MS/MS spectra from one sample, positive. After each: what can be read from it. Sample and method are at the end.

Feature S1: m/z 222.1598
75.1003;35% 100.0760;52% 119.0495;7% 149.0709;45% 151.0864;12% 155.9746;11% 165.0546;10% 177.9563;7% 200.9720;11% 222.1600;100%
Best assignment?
Likely formula C12H19N3O ([M+H]+, ion C12H20N3O+). A better scan would help confirm this. RT = 123 s.
Annotated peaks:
222.1600 = C12H20N3O+ precursor
151.0864 = C8H11N2O+
149.0709 = C8H9N2O+
119.0495 = C8H7O+
100.0760 = C5H10NO+

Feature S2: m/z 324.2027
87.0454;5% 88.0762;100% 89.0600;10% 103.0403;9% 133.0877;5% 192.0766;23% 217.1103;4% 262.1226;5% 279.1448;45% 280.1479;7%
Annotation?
Best ion formula, uncertain: C14H30NO7+. A better scan would help confirm this. RT = 122 s.
Annotated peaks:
279.1448 = C12H23O7+
89.0600 = C4H9O2+

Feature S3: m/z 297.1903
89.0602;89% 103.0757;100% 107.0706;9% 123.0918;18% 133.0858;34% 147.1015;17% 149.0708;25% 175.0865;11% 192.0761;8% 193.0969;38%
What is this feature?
[M+H]+ of C13H28O7; a weak lead is hexaethylene glycol monomethyl ether, COCCOCCOCCOCCOCCOCCO or something close to it. RT = 120 s.
Possible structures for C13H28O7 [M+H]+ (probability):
44% hexaethylene glycol monomethyl ether, COCCOCCOCCOCCOCCOCCO
56% something else
Annotated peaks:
147.1015 = C7H15O3+
107.0706 = C4H11O3+
103.0757 = C5H11O2+
89.0602 = C4H9O2+

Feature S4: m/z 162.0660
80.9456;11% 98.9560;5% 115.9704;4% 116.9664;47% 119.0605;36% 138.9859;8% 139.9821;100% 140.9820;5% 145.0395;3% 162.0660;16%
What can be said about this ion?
Likely formula C8H7N3O ([M+H]+, ion C8H8N3O+). Some main peaks are unassigned, so the spectrum may be mixed. RT = 122 s

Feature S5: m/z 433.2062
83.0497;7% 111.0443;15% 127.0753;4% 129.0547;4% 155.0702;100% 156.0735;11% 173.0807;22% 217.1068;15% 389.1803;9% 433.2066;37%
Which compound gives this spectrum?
[M+H]+ of C20H32O10; best candidate, uncertain: 1,4,7,14,17,20-hexaoxacyclohexacosane-8,13,21,26-tetrone, O=C1CCCCC(=O)OCCOCCOC(=O)CCCCC(=O)OCCOCCO1. RT = 122 s.
Possible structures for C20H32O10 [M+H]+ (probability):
67% 1,4,7,14,17,20-hexaoxacyclohexacosane-8,13,21,26-tetrone, O=C1CCCCC(=O)OCCOCCOC(=O)CCCCC(=O)OCCOCCO1
33% something else
Annotated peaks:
433.2066 = C20H33O10+ precursor
389.1803 = C18H29O9+
217.1068 = C10H17O5+
173.0807 = C8H13O4+
129.0547 = C6H9O3+
127.0753 = C7H11O2+
111.0443 = C6H7O2+
83.0497 = C5H7O+

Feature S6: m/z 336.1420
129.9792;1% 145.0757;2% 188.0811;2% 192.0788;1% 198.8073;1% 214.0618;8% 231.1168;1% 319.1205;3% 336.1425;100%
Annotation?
Likely formula C16H19N5O2 ([M+Na]+, ion C16H19N5NaO2+). RT = 121 s.
Annotated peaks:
336.1425 = C16H19N5NaO2+ precursor
214.0618 = C11H8N3O2+
192.0788 = C12H11NNa+
188.0811 = C10H13NaO2+•
145.0757 = C9H9N2+

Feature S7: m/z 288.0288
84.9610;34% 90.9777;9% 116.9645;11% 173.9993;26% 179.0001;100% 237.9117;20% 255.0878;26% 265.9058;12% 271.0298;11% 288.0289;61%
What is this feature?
Reads as iron adduct ion (FeC10H16O6+). A better scan would help confirm this. RT = 119 s

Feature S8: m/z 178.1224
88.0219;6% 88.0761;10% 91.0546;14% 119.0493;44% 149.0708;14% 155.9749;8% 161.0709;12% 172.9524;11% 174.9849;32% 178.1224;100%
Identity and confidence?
Ion formula C11H16NO+; adduct and structure open. RT = 120 s

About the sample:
Sample origin: Homo sapiens
Mass spectrometer: Q Exactive
Study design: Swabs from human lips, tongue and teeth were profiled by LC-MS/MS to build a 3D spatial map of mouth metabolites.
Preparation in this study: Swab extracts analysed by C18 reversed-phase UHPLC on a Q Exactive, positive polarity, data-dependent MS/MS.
Material: mouth swab
Method: C18 RP-UHPLC, Q Exactive, positive mode
Study: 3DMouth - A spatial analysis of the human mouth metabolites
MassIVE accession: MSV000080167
